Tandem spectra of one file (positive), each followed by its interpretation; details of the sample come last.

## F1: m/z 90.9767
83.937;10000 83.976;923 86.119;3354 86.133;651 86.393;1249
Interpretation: Reads as inorganic or metal-containing ion. This scan alone may not settle the call. RT = 1249 s

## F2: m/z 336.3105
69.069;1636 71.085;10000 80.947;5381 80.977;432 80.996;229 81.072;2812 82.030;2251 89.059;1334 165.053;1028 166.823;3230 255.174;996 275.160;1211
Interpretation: Ion formula probably C18H42NO4+. This ion alone may not settle the call. RT = 1253 s

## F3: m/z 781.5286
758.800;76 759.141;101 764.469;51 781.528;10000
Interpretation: Ion formula probably C38H78NaO14+. This ion alone may not settle the call. RT = 1260 s

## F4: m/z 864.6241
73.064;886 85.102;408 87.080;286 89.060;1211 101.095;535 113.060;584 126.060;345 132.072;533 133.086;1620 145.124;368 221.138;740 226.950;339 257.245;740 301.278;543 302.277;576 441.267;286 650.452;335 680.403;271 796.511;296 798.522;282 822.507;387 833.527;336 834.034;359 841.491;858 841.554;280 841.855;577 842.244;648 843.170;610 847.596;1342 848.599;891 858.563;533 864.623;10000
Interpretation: Losses from the precursor: NH3 to 847.596. Low-mass fragments fit 113.060 C6H9O2+, 89.060 C4H9O2+. Commonly read as 89.060 (polyethylene glycol unit), though other structures fit. RT = 1263 s

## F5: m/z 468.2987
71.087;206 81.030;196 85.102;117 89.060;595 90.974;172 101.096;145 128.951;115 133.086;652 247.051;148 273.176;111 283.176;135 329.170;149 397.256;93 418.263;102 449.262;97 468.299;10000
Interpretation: Low-mass fragments fit 101.096 C6H13O+, 89.060 C4H9O2+. Commonly read as 89.060 (polyethylene glycol unit), though other structures fit. RT = 1266 s

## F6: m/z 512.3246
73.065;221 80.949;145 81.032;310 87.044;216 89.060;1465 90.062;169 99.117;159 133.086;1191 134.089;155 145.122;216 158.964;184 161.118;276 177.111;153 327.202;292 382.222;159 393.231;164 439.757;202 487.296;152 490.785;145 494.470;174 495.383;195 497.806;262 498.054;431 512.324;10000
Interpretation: Low-mass fragments fit 133.086 C6H13O3+, 99.117 C7H15+, 89.060 C4H9O2+, 87.044 C4H7O2+. Commonly read as 133.086 (polyethylene glycol unit), 89.060 (polyethylene glycol unit), though other structures fit. RT = 1266 s

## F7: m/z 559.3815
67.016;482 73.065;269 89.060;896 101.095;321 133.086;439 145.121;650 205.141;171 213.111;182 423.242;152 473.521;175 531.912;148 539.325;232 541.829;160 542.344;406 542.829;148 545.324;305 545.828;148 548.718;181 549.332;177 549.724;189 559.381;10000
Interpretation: Low-mass fragments fit 133.086 C6H13O3+, 89.060 C4H9O2+, 73.065 C4H9O+. Commonly read as 133.086 (polyethylene glycol unit), 89.060 (polyethylene glycol unit), though other structures fit. RT = 1269 s

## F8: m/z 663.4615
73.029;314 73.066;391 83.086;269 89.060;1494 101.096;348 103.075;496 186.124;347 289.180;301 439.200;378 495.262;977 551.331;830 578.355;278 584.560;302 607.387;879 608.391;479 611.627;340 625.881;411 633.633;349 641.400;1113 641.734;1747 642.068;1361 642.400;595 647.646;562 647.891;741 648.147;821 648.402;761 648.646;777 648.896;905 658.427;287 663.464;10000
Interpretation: Low-mass fragments fit 101.096 C6H13O+, 89.060 C4H9O2+, 83.086 C6H11+, 73.029 C3H5O2+. Commonly read as 89.060 (polyethylene glycol unit), though other structures fit. RT = 1274 s

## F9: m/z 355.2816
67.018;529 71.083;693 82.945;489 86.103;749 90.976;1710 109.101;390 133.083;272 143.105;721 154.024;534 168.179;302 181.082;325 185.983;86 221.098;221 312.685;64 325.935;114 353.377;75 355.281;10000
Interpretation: Low-mass fragments fit 109.101 C8H13+, 67.018 C4H3O+. RT = 1276 s

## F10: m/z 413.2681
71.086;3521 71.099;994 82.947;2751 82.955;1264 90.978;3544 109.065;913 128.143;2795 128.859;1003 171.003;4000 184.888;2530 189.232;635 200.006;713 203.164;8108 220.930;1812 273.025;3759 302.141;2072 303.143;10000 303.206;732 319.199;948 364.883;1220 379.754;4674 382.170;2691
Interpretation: Low-mass fragments fit 128.143 C8H18N+, 109.065 C7H9O+. RT = 1280 s

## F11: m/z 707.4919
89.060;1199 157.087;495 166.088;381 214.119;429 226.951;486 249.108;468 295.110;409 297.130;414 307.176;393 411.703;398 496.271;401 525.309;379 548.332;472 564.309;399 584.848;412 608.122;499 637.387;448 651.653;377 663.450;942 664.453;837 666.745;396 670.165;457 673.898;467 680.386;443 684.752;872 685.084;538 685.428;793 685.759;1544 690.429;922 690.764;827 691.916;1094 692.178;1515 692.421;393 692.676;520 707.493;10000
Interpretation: Ion formula probably C35H72NaO12+. This ion alone may not settle the call. RT = 1280 s

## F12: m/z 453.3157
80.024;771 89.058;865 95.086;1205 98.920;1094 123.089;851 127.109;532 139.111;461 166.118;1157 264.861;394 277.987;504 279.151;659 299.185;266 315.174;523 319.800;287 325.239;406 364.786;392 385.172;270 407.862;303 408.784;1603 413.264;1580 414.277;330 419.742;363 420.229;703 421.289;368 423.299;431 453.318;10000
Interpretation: Losses from the precursor: CH4O to 421.289. Low-mass fragments fit 95.086 C7H11+, 80.024 C3H2N3+. RT = 1282 s

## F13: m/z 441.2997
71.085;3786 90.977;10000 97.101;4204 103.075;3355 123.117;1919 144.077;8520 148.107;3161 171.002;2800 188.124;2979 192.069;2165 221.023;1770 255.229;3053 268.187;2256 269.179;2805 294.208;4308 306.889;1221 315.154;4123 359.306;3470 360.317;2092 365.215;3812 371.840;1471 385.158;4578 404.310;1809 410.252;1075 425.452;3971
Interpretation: Low-mass fragments fit 123.117 C9H15+, 97.101 C7H13+, 71.085 C5H11+. RT = 1285 s

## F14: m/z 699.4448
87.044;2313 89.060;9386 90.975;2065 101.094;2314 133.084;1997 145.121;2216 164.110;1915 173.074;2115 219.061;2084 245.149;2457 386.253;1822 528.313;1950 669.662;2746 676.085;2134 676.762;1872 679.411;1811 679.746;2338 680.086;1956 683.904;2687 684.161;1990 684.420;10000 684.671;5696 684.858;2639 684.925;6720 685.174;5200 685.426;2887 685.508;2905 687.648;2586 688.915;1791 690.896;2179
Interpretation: Low-mass fragments fit 89.060 C4H9O2+, 87.044 C4H7O2+. Commonly read as 89.060 (polyethylene glycol unit), though other structures fit. RT = 1285 s

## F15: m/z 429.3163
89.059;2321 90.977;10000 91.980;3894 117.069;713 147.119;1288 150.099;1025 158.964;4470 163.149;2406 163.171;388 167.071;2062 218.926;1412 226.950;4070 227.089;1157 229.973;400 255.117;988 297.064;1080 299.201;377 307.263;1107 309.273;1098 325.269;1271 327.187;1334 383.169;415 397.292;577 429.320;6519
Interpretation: Low-mass fragments fit 167.071 C9H11O3+, 117.069 C9H9+, 89.059 C4H9O2+. Commonly read as 89.059 (polyethylene glycol unit), though other structures fit. RT = 1285 s

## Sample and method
Organism: Homo sapiens
Instrument: 6540 Q-TOF LC/MS
Preparation in this study: Intracellular metabolites extracted with cold acetonitrile/water and methanol:ACN:water; HSS T3 C18 reversed-phase UPLC, Agilent 6540 Q-TOF, positive mode, data-dependent MS/MS.
Material: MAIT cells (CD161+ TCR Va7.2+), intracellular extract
Time: 16 h
Treatment: unstimulated control
Study: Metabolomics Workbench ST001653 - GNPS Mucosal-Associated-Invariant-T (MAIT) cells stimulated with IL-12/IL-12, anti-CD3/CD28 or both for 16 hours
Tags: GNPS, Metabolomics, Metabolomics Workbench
